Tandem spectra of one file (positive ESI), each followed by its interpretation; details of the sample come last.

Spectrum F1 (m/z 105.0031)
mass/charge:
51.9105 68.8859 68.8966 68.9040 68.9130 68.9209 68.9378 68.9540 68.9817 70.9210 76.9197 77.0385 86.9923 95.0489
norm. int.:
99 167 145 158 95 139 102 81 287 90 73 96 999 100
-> Reads as inorganic or metal-containing ion. Confidence 0.80. Retention time: 49 s.

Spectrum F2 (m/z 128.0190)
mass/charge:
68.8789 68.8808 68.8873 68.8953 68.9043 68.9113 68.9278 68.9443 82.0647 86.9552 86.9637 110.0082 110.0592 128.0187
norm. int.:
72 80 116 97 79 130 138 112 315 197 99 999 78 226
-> Reads as inorganic or metal-containing ion. Confidence 0.65. Retention time: 52 s.

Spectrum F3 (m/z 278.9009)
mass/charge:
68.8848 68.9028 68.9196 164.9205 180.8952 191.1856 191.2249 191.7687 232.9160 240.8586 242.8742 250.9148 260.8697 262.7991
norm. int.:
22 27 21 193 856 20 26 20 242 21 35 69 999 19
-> Reads as inorganic or metal-containing ion. Confidence 0.65. Retention time: 55 s.

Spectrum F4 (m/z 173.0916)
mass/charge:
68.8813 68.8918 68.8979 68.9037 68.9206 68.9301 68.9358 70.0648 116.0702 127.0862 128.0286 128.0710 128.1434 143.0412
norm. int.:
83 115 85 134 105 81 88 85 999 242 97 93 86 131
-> Tentatively Glycyl-L-proline, NCC(=O)N1CCCC1C(=O)O or a related isomer (C7H12N2O3, [M+H]+). Confidence 0.62. Retention time: 75 s.
Assigned peaks: 128.0710 C6H10NO2+ (CH3NO lost) | 127.0862 C6H11N2O+ (CH2O2 lost) | 116.0702 C5H10NO2+ (C2H3NO lost) | 70.0648 C4H8N+ (C3H5NO3 lost)
Candidates for C7H12N2O3 [M+H]+, with the chance of each: Glycyl-L-proline, NCC(=O)N1CCCC1C(=O)O, p=0.62 | none of these, p=0.38

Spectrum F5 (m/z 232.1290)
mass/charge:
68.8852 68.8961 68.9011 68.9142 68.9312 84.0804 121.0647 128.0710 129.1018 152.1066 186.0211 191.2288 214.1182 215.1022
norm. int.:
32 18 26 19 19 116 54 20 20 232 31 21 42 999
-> Ion C9H18N3O4+, likely [M+H]+ of C9H17N3O4; structure open. Confidence 0.77. Retention time: 94 s.
Assigned peaks: 215.1022 C9H15N2O4+ (NH3 lost) | 214.1182 C9H16N3O3+ (H2O lost) | 121.0647 C8H9O+ (CH9N3O3 lost) | 84.0804 C5H10N+ (C4H8N2O4 lost)

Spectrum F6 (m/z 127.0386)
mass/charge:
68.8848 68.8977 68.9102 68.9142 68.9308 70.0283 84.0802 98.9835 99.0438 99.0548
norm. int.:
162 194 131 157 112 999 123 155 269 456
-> Precursor loses CO to 99.0438. Retention time: 102 s.

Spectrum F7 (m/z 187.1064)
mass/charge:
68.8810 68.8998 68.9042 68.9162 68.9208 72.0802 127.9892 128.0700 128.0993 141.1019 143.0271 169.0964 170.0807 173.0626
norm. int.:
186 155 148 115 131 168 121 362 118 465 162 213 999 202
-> Precursor loses NH3 to 170.0807, H2O to 169.0964, CH2O2 to 141.1019. Retention time: 103 s.

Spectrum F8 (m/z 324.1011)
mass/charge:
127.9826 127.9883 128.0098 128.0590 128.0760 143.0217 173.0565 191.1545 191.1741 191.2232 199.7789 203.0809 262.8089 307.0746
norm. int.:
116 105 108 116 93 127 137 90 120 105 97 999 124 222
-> Ion C14H18N3O4S+, likely [M+H]+ of C14H17N3O4S; structure open. Confidence 0.80. Retention time: 113 s.
Assigned peaks: 307.0746 C14H15N2O4S+ (NH3 lost) | 203.0809 C11H11N2O2+ (C3H7NO2S lost) | 128.0098 C5H4O4+•

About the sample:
Organism: Homo sapiens
MS platform: LTQ Orbitrap
Material: urine
Time: 48 h
Treatment: bilberry (Vaccinium myrtillus) supplement
Method: positive ionization, DDA, LTQ Orbitrap
Project: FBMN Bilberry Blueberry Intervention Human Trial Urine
